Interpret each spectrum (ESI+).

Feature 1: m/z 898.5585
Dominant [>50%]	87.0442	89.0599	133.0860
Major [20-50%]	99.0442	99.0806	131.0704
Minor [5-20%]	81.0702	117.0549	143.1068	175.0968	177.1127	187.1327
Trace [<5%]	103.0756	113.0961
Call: Likely formula C40H80O20 ([M+NH4]+, ion C40H84NO20+). Estimated probability 0.76. Eluted at 409 s.
Peak assignments: 81.0702 C6H9+ | 87.0442 C4H7O2+ | 89.0599 C4H9O2+ | 99.0442 C5H7O2+ | 99.0806 C6H11O+ | 103.0756 C5H11O2+ | 113.0961 C7H13O+ | 117.0549 C5H9O3+ | 131.0704 C6H11O3+ | 143.1068 C8H15O2+ | 175.0968 C8H15O4+ | 177.1127 C8H17O4+ | 187.1327 C10H19O3+

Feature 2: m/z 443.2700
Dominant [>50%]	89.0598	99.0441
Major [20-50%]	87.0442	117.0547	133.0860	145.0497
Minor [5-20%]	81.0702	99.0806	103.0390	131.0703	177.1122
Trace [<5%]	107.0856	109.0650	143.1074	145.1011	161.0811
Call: Tentative composition C19H40NO10+. The selected precursor is its M+1 isotope peak. Estimated probability 0.57. Eluted at 410 s.

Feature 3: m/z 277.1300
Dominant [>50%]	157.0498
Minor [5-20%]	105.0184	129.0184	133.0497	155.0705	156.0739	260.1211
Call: Tentatively Triethyl citrate, CCOC(=O)CC(O)(CC(=O)OCC)C(=O)OCC or a related isomer (C12H20O7, [M+H]+). Estimated probability 0.60. Eluted at 411 s.
Ranked candidates for C12H20O7 [M+H]+: Triethyl citrate, CCOC(=O)CC(O)(CC(=O)OCC)C(=O)OCC: 20% | none of these: 80%
Peak assignments: 105.0184 C3H5O4+ (loss of C9H16O3) | 129.0184 C5H5O4+ (loss of C7H16O3) | 133.0497 C5H9O4+ (loss of C7H12O3) | 155.0705 C8H11O3+ (loss of C4H10O4) | 157.0498 C7H9O4+ (loss of C5H12O3)

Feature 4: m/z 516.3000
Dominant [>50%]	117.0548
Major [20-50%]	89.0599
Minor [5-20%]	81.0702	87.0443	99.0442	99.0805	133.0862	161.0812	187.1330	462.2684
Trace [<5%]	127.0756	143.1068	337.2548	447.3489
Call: Tentative composition C26H46NO7S+. Estimated probability 0.56. Eluted at 415 s.
Peak assignments: 81.0702 C6H9+ | 87.0443 C4H7O2+ | 99.0442 C5H7O2+ | 99.0805 C6H11O+ | 117.0548 C5H9O3+ | 127.0756 C7H11O2+ | 143.1068 C8H15O2+ | 161.0812 C7H13O4+ | 187.1330 C10H19O3+ | 462.2684 C26H40NO4S+ (loss of 3 H2O)

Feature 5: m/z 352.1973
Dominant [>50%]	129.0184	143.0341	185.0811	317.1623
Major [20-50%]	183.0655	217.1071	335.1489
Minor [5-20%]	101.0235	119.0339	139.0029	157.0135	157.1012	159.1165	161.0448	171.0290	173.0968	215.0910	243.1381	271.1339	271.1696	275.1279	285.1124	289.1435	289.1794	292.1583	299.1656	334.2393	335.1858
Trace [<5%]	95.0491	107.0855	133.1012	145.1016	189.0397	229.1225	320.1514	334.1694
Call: Likely formula C15H26O8 ([M+NH4]+, ion C15H30NO8+). Class: Carboxylic acids and derivatives. A better scan would help confirm this. Estimated probability 0.92. Eluted at 415 s.
Peak assignments: 95.0491 C6H7O+ | 101.0235 C4H5O3+ | 107.0855 C8H11+ | 119.0339 C4H7O4+ | 129.0184 C5H5O4+ | 143.0341 C6H7O4+ | 145.1016 C11H13+ | 157.0135 C6H5O5+ (loss of C9H25NO3) | 157.1012 C12H13+ (loss of C3H17NO8) | 159.1165 C12H15+ (loss of C3H15NO8) | 161.0448 C6H9O5+ (loss of C9H21NO3) | 171.0290 C7H7O5+ (loss of C8H23NO3) | 173.0968 C12H13O+ (loss of C3H17NO7) | 183.0655 C9H11O4+ (loss of C6H19NO4) | 185.0811 C9H13O4+ (loss of C6H17NO4) | 189.0397 C7H9O6+ (loss of C8H21NO2) | 217.1071 C10H17O5+ (loss of C5H13NO3)

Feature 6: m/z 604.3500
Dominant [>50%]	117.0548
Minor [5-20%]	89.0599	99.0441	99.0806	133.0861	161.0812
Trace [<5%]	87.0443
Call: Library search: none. Candidate ion formulas, none certain: C33H50NO9+, score 0.28. By mass alone: 161.0812 C7H13O4+, 117.0548 C5H9O3+, 99.0806 C6H11O+, 99.0441 C5H7O2+, 89.0599 C4H9O2+. Possible markers: 89.0599 (polyethylene glycol unit). Eluted at 416 s.

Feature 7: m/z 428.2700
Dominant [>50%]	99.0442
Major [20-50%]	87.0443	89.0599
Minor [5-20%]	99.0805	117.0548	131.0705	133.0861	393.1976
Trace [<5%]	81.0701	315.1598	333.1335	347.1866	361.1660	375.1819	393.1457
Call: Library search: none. Formula: undetermined. By mass alone: 131.0705 C6H11O3+, 117.0548 C5H9O3+, 99.0805 C6H11O+, 99.0442 C5H7O2+, 89.0599 C4H9O2+, 87.0443 C4H7O2+. Possible markers: 89.0599 (polyethylene glycol unit). Eluted at 420 s.

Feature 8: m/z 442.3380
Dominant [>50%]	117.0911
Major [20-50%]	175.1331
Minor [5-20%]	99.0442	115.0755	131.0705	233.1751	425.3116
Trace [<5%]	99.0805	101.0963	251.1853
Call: Likely PPG (7), CC(O)COC(C)COC(C)COC(C)COC(C)COC(C)COC(C)CO (C21H44O8, [M+NH4]+). Class: Organooxygen compounds. Estimated probability 0.74. Eluted at 420 s.
Ranked candidates for C21H44O8 [M+NH4]+: PPG (7), CC(O)COC(C)COC(C)COC(C)COC(C)COC(C)COC(C)CO: 74% | CC(O)COCC(C)OCC(C)OCC(C)OCC(C)OCC(C)OCC(C)O: 4% | none of these: 22%
Peak assignments: 99.0442 C5H7O2+ | 99.0805 C6H11O+ | 101.0963 C6H13O+ | 115.0755 C6H11O2+ | 117.0911 C6H13O2+ | 131.0705 C6H11O3+ | 175.1331 C9H19O3+ | 233.1751 C12H25O4+ | 251.1853 C12H27O5+ (loss of C9H21NO3) | 425.3116 C21H45O8+ (loss of NH3)

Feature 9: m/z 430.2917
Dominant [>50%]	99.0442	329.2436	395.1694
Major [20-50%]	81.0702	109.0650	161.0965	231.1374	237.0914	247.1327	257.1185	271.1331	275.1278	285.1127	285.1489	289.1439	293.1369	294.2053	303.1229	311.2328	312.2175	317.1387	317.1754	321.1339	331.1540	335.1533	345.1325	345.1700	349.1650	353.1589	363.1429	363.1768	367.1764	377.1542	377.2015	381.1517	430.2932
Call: Tentative composition C21H40N3O6+. Much of the strong signal is not assigned to this ion. Eluted at 421 s.

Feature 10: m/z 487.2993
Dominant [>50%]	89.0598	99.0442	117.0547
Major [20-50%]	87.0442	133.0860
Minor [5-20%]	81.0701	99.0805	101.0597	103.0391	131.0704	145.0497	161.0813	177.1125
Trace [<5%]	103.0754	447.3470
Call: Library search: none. Formula: undetermined. By mass alone: 161.0813 C7H13O4+, 145.0497 C6H9O4+, 131.0704 C6H11O3+, 117.0547 C5H9O3+, 103.0391 C4H7O3+, 101.0597 C5H9O2+, 99.0805 C6H11O+, 99.0442 C5H7O2+, 89.0598 C4H9O2+, 87.0442 C4H7O2+, 81.0701 C6H9+. Possible markers: 89.0598 (polyethylene glycol unit). Eluted at 423 s.

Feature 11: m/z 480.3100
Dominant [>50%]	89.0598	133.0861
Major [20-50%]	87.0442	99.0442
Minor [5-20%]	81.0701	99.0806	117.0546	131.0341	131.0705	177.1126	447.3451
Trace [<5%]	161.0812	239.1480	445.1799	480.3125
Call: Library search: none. Candidate ion formulas, none certain: C23H47NO7P+, score 0.13. By mass alone: 131.0705 C6H11O3+, 131.0341 C5H7O4+, 117.0546 C5H9O3+, 99.0806 C6H11O+, 99.0442 C5H7O2+, 89.0598 C4H9O2+, 87.0442 C4H7O2+, 81.0701 C6H9+. Possible markers: 89.0598 (polyethylene glycol unit). Eluted at 424 s.

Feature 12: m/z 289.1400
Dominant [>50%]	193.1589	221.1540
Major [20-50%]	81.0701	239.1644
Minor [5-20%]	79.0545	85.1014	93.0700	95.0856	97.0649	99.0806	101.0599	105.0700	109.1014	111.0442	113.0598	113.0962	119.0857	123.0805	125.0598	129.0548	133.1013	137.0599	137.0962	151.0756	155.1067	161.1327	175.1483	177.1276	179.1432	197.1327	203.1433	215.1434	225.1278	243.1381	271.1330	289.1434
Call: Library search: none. Formula: undetermined. By mass alone: 161.1327 C12H17+, 155.1067 C9H15O2+, 151.0756 C9H11O2+, 137.0962 C9H13O+, 137.0599 C8H9O2+, 129.0548 C6H9O3+, 125.0598 C7H9O2+, 123.0805 C8H11O+, 119.0857 C9H11+, 113.0962 C7H13O+, 113.0598 C6H9O2+, 111.0442 C6H7O2+, 109.1014 C8H13+, 105.0700 C8H9+, 101.0599 C5H9O2+, 99.0806 C6H11O+, 97.0649 C6H9O+, 95.0856 C7H11+, 93.0700 C7H9+, 85.1014 C6H13+, 81.0701 C6H9+, 79.0545 C6H7+. Eluted at 429 s.

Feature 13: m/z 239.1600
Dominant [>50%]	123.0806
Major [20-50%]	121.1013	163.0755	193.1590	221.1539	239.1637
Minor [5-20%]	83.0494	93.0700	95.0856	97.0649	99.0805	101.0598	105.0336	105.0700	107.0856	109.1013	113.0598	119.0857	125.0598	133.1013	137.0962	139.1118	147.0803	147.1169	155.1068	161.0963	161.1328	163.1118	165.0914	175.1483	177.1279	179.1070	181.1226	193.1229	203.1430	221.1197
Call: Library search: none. Formula: undetermined. By mass alone: 101.0598 C5H9O2+, 99.0805 C6H11O+. Eluted at 430 s.

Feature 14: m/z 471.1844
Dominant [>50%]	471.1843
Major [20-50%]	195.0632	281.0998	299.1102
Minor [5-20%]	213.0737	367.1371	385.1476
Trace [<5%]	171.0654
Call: Likely CC(O)CC(=O)OC(C)CC(=O)OC(C)CC(=O)OC(C)CC(=O)OC(C)CC(=O)O (C20H32O11, [M+Na]+). Class: Carboxylic acids and derivatives. Estimated probability 0.78. Eluted at 433 s.
Ranked candidates for C20H32O11 [M+Na]+: CC(O)CC(=O)OC(C)CC(=O)OC(C)CC(=O)OC(C)CC(=O)OC(C)CC(=O)O: 78% | none of these: 22%
Peak assignments: 171.0654 C8H11O4+ | 195.0632 C8H12NaO4+ | 213.0737 C8H14NaO5+ | 281.0998 C12H18NaO6+ (loss of C8H14O5) | 299.1102 C12H20NaO7+ (loss of C8H12O4) | 367.1371 C16H24NaO8+ (loss of C4H8O3) | 385.1476 C16H26NaO9+ (loss of C4H6O2) | 471.1843 precursor

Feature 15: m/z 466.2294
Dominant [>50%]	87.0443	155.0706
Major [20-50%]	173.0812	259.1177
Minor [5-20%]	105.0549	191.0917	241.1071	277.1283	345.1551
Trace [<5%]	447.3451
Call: Likely CC(O)CC(=O)OC(C)CC(=O)OC(C)CC(=O)OC(C)CC(=O)OC(C)CC(=O)O (C20H32O11, [M+NH4]+). Class: Carboxylic acids and derivatives. Estimated probability 0.73. Eluted at 434 s.
Ranked candidates for C20H32O11 [M+NH4]+: CC(O)CC(=O)OC(C)CC(=O)OC(C)CC(=O)OC(C)CC(=O)OC(C)CC(=O)O: 73% | none of these: 27%
Peak assignments: 87.0443 C4H7O2+ | 105.0549 C4H9O3+ | 155.0706 C8H11O3+ | 173.0812 C8H13O4+ | 191.0917 C8H15O5+ | 241.1071 C12H17O5+ | 259.1177 C12H19O6+ | 277.1283 C12H21O7+ (loss of C8H15NO4) | 345.1551 C16H25O8+ (loss of C4H11NO3)

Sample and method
Source given for the study: environmental samples
Instrument: Q Exactive
Extract: solid-phase extraction (PPL)
Setting: coral reef, Moorea
Material: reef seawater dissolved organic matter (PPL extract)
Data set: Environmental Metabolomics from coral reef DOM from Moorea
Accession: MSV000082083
